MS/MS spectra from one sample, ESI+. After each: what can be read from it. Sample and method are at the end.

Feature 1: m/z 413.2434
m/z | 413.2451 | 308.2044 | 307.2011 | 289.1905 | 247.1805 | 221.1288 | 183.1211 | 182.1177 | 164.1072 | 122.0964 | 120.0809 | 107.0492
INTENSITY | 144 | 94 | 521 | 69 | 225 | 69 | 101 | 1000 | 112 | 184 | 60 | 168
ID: Ion formula probably C24H33N2O4+. Estimated probability 0.79. Eluted at 2.6 min.
Fragment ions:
- m/z 413.2451 C24H33N2O4+ precursor
- m/z 307.2011 C17H27N2O3+ (loss of C7H6O)
- m/z 289.1905 C17H25N2O2+ (loss of C7H8O2)
- m/z 247.1805 C15H23N2O+ (loss of C9H10O3)
- m/z 221.1288 C12H17N2O2+ (loss of C12H16O2)
- m/z 182.1177 C10H16NO2+
- m/z 164.1072 C10H14NO+
- m/z 122.0964 C8H12N+
- m/z 120.0809 C8H10N+
- m/z 107.0492 C7H7O+

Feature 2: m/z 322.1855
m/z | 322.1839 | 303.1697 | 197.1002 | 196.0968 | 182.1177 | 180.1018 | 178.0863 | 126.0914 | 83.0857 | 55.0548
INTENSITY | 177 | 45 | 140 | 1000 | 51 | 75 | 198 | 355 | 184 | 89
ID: Ion formula probably C17H25N2O4+. What was isolated is the M+1 isotope of that ion. Estimated probability 0.59. Eluted at 2.6 min.

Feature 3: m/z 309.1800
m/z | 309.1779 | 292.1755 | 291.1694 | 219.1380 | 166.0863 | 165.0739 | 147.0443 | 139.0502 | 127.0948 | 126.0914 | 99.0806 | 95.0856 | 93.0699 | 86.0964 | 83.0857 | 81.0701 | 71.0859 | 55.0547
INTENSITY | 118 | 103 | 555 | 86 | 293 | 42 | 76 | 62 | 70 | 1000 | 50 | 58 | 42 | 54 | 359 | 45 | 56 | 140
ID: Ion formula probably C16H25N2O4+. The call may need more than this one scan. Estimated probability 0.63. Eluted at 2.6 min.
Fragment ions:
- m/z 309.1779 C16H25N2O4+ precursor
- m/z 291.1694 C16H23N2O3+ (loss of H2O)
- m/z 219.1380 C14H19O2+ (loss of C2H6N2O2)
- m/z 166.0863 C9H12NO2+ (loss of C7H13NO2)
- m/z 147.0443 C9H7O2+ (loss of C7H18N2O2)
- m/z 139.0502 C6H7N2O2+ (loss of C10H18O2)
- m/z 126.0914 C7H12NO+ (loss of C9H13NO3)
- m/z 99.0806 C6H11O+
- m/z 95.0856 C7H11+
- m/z 93.0699 C7H9+
- m/z 86.0964 C5H12N+
- m/z 83.0857 C6H11+
- m/z 81.0701 C6H9+
- m/z 71.0859 C5H11+
- m/z 55.0547 C4H7+

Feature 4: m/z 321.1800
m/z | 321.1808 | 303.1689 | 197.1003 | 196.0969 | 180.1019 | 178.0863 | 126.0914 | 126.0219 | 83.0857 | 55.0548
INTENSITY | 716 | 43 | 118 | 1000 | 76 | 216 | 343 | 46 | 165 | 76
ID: Ion formula probably C17H25N2O4+. Estimated probability 0.81. Eluted at 2.6 min.
Fragment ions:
- m/z 321.1808 C17H25N2O4+ precursor
- m/z 303.1689 C17H23N2O3+ (loss of H2O)
- m/z 196.0969 C10H14NO3+ (loss of C7H11NO)
- m/z 180.1019 C10H14NO2+ (loss of C7H11NO2)
- m/z 178.0863 C10H12NO2+ (loss of C7H13NO2)
- m/z 126.0914 C7H12NO+ (loss of C10H13NO3)
- m/z 83.0857 C6H11+
- m/z 55.0548 C4H7+

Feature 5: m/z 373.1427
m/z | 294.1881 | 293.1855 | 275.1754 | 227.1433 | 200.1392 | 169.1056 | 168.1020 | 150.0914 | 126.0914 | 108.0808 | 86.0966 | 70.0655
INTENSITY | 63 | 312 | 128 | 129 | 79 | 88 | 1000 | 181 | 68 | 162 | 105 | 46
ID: Mass differences fit SO3 to 293.1855. Low-mass fragments fit 108.0808 C7H10N+, 86.0966 C5H12N+. No confident formula. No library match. Eluted at 2.6 min.

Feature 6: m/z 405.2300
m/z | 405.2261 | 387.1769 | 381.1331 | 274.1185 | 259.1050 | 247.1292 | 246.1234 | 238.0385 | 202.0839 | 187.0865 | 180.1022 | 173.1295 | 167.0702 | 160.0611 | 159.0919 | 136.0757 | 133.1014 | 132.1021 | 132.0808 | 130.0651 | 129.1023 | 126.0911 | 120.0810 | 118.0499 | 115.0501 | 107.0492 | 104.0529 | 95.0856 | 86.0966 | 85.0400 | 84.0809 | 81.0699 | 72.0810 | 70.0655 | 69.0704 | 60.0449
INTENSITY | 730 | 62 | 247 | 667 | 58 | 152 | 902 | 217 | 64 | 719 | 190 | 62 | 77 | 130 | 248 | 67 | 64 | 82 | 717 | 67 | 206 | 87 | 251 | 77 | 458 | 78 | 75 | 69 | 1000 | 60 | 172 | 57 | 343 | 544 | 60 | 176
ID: Low-mass fragments fit 133.1014 C10H13+, 132.0808 C9H10N+, 130.0651 C9H8N+, 120.0810 C8H10N+, 118.0499 C4H8NO3+, 95.0856 C7H11+, 86.0966 C5H12N+, 85.0400 C3H5N2O+, 84.0809 C5H10N+, 81.0699 C6H9+, 72.0810 C4H10N+, 70.0655 C4H8N+, 69.0704 C5H9+, 60.0449 C2H6NO+. No confident formula. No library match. Eluted at 2.6 min.

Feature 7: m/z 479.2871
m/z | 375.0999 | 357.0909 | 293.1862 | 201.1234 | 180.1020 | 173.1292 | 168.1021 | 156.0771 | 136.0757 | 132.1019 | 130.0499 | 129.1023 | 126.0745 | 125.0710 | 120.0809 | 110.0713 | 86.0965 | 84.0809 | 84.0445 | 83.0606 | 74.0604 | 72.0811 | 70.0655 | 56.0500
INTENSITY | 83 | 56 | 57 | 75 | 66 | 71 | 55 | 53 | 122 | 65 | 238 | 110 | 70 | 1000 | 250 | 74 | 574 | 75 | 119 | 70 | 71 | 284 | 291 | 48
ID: Ion formula probably C24H39N4O6+. A better scan would help confirm this. Estimated probability 0.73. Eluted at 2.6 min.
Fragment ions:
- m/z 293.1862 C16H25N2O3+ (loss of C8H14N2O3)
- m/z 201.1234 C9H17N2O3+
- m/z 180.1020 C10H14NO2+
- m/z 173.1292 C8H17N2O2+
- m/z 168.1021 C9H14NO2+
- m/z 156.0771 C6H10N3O2+
- m/z 136.0757 C8H10NO+
- m/z 132.1019 C6H14NO2+
- m/z 130.0499 C5H8NO3+
- m/z 129.1023 C6H13N2O+
- m/z 125.0710 C6H9N2O+
- m/z 120.0809 C8H10N+
- m/z 110.0713 C5H8N3+
- m/z 86.0965 C5H12N+
- m/z 84.0809 C5H10N+
- m/z 84.0445 C4H6NO+
- m/z 83.0606 C4H7N2+
- m/z 74.0604 C3H8NO+
- m/z 72.0811 C4H10N+
- m/z 70.0655 C4H8N+
- m/z 56.0500 C3H6N+

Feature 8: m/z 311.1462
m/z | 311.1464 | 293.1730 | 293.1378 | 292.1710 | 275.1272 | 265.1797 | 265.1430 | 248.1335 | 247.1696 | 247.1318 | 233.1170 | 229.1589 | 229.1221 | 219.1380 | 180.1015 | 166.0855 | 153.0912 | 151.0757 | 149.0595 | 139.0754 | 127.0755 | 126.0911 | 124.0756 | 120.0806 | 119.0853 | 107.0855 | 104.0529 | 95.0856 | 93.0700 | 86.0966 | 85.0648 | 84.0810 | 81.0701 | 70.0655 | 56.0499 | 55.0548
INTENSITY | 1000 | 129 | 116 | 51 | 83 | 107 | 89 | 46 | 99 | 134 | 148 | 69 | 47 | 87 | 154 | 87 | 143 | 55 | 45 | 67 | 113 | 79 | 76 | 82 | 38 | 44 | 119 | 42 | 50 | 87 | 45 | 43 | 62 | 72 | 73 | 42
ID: Mass differences fit CH2O2 + H2O to 247.1318. Low-mass fragments fit 120.0806 C8H10N+, 119.0853 C9H11+, 107.0855 C8H11+, 95.0856 C7H11+, 93.0700 C7H9+, 86.0966 C5H12N+, 84.0810 C5H10N+, 81.0701 C6H9+, 70.0655 C4H8N+, 56.0499 C3H6N+, 55.0548 C4H7+. No confident formula. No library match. Eluted at 2.6 min.

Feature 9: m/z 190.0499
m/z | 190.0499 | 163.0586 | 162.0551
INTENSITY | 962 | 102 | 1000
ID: Tentatively Kynurenic acid, O=C(O)c1cc(=O)c2ccccc2[nH]1 or a related isomer (C10H7NO3, [M+H]+). Class: Quinolines and derivatives. Estimated probability 0.54. Eluted at 2.7 min.
Fragment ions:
- m/z 190.0499 C10H8NO3+ precursor
- m/z 162.0551 C9H8NO2+ (loss of CO)
Candidates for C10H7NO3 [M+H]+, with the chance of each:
- Kynurenic acid, O=C(O)c1cc(=O)c2ccccc2[nH]1: 32%
- 8-hydroxy-2-quinolinecarboxylic acid, O=C(O)c1ccc2cccc(O)c2n1: 5%
- not listed: 63%

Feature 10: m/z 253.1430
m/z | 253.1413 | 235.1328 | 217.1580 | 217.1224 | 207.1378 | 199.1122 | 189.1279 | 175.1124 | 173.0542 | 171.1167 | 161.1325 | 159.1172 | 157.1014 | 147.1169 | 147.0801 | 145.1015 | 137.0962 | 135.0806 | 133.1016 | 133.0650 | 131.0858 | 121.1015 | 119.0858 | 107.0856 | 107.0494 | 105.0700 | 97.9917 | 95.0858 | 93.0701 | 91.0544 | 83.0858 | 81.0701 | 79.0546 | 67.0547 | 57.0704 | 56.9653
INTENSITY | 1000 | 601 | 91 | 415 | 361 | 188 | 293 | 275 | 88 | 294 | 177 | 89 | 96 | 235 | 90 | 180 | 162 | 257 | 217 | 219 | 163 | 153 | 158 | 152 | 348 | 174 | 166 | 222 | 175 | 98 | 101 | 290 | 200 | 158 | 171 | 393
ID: Mass differences fit H2O to 235.1328, 2 H2O to 217.1224, CH2O2 to 207.1378, CH2O2 + H2O to 189.1279. Low-mass fragments fit 161.1325 C12H17+, 159.1172 C12H15+, 147.1169 C11H15+, 145.1015 C11H13+, 133.1016 C10H13+, 131.0858 C10H11+, 121.1015 C9H13+, 119.0858 C9H11+, 107.0856 C8H11+, 105.0700 C8H9+, 95.0858 C7H11+, 93.0701 C7H9+, 91.0544 C7H7+, 83.0858 C6H11+, 81.0701 C6H9+, 79.0546 C6H7+, 67.0547 C5H7+, 57.0704 C4H9+. No confident formula. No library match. Eluted at 2.7 min.

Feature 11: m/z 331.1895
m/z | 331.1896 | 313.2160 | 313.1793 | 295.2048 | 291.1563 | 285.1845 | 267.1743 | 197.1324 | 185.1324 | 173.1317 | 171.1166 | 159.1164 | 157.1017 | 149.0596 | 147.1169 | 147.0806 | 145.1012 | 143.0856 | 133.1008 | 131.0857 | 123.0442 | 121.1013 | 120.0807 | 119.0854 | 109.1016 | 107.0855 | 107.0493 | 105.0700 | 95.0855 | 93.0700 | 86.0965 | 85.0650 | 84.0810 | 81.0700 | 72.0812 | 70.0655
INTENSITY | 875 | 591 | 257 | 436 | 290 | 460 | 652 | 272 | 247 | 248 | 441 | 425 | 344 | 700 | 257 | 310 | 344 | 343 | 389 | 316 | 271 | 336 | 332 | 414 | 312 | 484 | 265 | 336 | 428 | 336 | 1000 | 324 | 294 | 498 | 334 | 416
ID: Mass differences fit H2O to 313.1793, CH2O2 to 285.1845, CH2O2 + H2O to 267.1743, C6H10O4 to 185.1324. Low-mass fragments fit 171.1166 C13H15+, 159.1164 C12H15+, 157.1017 C12H13+, 147.1169 C11H15+, 145.1012 C11H13+, 143.0856 C11H11+, 133.1008 C10H13+, 131.0857 C10H11+, 121.1013 C9H13+, 120.0807 C8H10N+, 119.0854 C9H11+, 109.1016 C8H13+, 107.0855 C8H11+, 105.0700 C8H9+, 95.0855 C7H11+, 93.0700 C7H9+, 86.0965 C5H12N+, 84.0810 C5H10N+, 81.0700 C6H9+, 72.0812 C4H10N+, 70.0655 C4H8N+. No confident formula. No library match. Eluted at 2.7 min.

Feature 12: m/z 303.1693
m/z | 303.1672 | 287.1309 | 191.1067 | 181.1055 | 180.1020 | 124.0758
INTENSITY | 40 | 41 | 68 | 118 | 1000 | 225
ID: Ion formula probably C17H23N2O3+. Estimated probability 0.53. Eluted at 2.7 min.
Fragment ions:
- m/z 303.1672 C17H23N2O3+ precursor
- m/z 191.1067 C12H15O2+ (loss of C5H8N2O)
- m/z 180.1020 C10H14NO2+ (loss of C7H9NO)
- m/z 124.0758 C7H10NO+ (loss of C10H13NO2)

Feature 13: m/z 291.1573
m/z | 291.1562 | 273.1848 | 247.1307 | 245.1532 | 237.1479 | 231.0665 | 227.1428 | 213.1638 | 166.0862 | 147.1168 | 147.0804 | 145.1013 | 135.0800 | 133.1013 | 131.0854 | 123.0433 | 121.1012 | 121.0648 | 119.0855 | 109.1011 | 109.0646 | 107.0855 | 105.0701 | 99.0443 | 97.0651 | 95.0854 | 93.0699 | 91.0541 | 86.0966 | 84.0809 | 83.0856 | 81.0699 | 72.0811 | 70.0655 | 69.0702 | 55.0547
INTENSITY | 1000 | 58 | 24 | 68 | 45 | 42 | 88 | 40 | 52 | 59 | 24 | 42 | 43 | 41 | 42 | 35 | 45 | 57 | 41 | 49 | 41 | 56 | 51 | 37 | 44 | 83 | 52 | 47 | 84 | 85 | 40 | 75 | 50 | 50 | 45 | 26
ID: Mass differences fit CH2O2 to 245.1532, CH2O2 + H2O to 227.1428. Low-mass fragments fit 147.1168 C11H15+, 145.1013 C11H13+, 133.1013 C10H13+, 131.0854 C10H11+, 121.1012 C9H13+, 119.0855 C9H11+, 109.1011 C8H13+, 107.0855 C8H11+, 105.0701 C8H9+, 95.0854 C7H11+, 93.0699 C7H9+, 91.0541 C7H7+, 86.0966 C5H12N+, 84.0809 C5H10N+, 83.0856 C6H11+, 81.0699 C6H9+, 72.0811 C4H10N+, 70.0655 C4H8N+, 69.0702 C5H9+, 55.0547 C4H7+. No confident formula. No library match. Eluted at 2.7 min.

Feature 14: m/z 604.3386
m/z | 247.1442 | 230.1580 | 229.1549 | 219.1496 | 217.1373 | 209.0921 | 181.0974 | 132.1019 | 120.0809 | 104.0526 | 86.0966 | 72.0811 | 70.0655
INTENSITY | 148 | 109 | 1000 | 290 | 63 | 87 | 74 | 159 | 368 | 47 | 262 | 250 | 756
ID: Ion C30H46N5O8+, likely [M+H]+ of C30H45N5O8; structure open. Class: Polypeptides. Estimated probability 0.90. Eluted at 2.7 min.
Fragment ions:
- m/z 247.1442 C14H19N2O2+
- m/z 229.1549 C11H21N2O3+
- m/z 219.1496 C13H19N2O+
- m/z 209.0921 C10H13N2O3+
- m/z 181.0974 C9H13N2O2+
- m/z 132.1019 C6H14NO2+
- m/z 120.0809 C8H10N+
- m/z 86.0966 C5H12N+
- m/z 72.0811 C4H10N+
- m/z 70.0655 C4H8N+

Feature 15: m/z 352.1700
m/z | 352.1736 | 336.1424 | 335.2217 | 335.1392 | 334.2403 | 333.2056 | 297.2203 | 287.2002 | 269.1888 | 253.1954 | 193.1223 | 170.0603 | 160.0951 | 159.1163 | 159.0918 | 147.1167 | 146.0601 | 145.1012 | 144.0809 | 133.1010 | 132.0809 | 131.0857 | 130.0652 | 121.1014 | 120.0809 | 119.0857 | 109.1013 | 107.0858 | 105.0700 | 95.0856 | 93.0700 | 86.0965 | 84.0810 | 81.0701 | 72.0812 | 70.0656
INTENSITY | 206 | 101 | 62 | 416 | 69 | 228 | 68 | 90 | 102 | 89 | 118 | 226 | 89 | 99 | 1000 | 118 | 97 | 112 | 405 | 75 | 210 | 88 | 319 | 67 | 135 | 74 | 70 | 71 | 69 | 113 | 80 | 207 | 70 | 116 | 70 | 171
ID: Low-mass fragments fit 147.1167 C11H15+, 145.1012 C11H13+, 144.0809 C10H10N+, 133.1010 C10H13+, 132.0809 C9H10N+, 131.0857 C10H11+, 130.0652 C9H8N+, 121.1014 C9H13+, 120.0809 C8H10N+, 119.0857 C9H11+, 109.1013 C8H13+, 107.0858 C8H11+, 105.0700 C8H9+, 95.0856 C7H11+, 93.0700 C7H9+, 86.0965 C5H12N+, 84.0810 C5H10N+, 81.0701 C6H9+, 72.0812 C4H10N+, 70.0656 C4H8N+. No confident formula. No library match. Eluted at 2.7 min.

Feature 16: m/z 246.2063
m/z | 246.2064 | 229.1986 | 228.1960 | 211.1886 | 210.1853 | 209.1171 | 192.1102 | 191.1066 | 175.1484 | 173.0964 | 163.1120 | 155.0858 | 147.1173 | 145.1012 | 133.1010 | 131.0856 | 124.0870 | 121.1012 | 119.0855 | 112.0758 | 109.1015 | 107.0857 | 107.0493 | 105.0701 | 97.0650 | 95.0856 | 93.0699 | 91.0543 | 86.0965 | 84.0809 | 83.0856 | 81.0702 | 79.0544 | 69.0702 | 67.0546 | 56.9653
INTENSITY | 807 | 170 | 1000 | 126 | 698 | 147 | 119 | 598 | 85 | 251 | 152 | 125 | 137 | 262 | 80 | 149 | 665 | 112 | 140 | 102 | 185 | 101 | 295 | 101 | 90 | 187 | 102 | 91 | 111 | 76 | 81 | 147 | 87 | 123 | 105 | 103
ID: Ion C13H28NO3+, likely [M+H]+ of C13H27NO3; structure open. Estimated probability 0.89. Eluted at 2.7 min.
Fragment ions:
- m/z 246.2064 C13H28NO3+ precursor
- m/z 228.1960 C13H26NO2+ (loss of H2O)
- m/z 210.1853 C13H24NO+ (loss of 2 H2O)
- m/z 175.1484 C13H19+ (loss of H9NO3)
- m/z 147.1173 C11H15+ (loss of C2H13NO3)
- m/z 133.1010 C10H13+ (loss of C3H15NO3)
- m/z 131.0856 C10H11+ (loss of C3H17NO3)
- m/z 121.1012 C9H13+ (loss of C4H15NO3)
- m/z 119.0855 C9H11+ (loss of C4H17NO3)
- m/z 112.0758 C6H10NO+ (loss of C7H18O2)
- m/z 109.1015 C8H13+ (loss of C5H15NO3)
- m/z 107.0857 C8H11+ (loss of C5H17NO3)
- m/z 107.0493 C7H7O+ (loss of C6H21NO2)
- m/z 105.0701 C8H9+ (loss of C5H19NO3)
- m/z 97.0650 C6H9O+ (loss of C7H19NO2)
- m/z 95.0856 C7H11+ (loss of C6H17NO3)
- m/z 93.0699 C7H9+ (loss of C6H19NO3)
- m/z 91.0543 C7H7+ (loss of C6H21NO3)
- m/z 86.0965 C5H12N+ (loss of C8H16O3)
- m/z 84.0809 C5H10N+ (loss of C8H18O3)
- m/z 83.0856 C6H11+ (loss of C7H17NO3)
- m/z 81.0702 C6H9+ (loss of C7H19NO3)
- m/z 79.0544 C6H7+ (loss of C7H21NO3)
- m/z 69.0702 C5H9+ (loss of C8H19NO3)
- m/z 67.0546 C5H7+ (loss of C8H21NO3)

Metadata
Source: Rattus norvegicus
Mass spectrometer: Q Exactive
Preparation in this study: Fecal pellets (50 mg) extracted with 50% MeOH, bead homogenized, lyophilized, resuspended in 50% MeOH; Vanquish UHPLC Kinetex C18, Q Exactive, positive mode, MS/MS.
Material: feces
Data set: ONR RatStudy
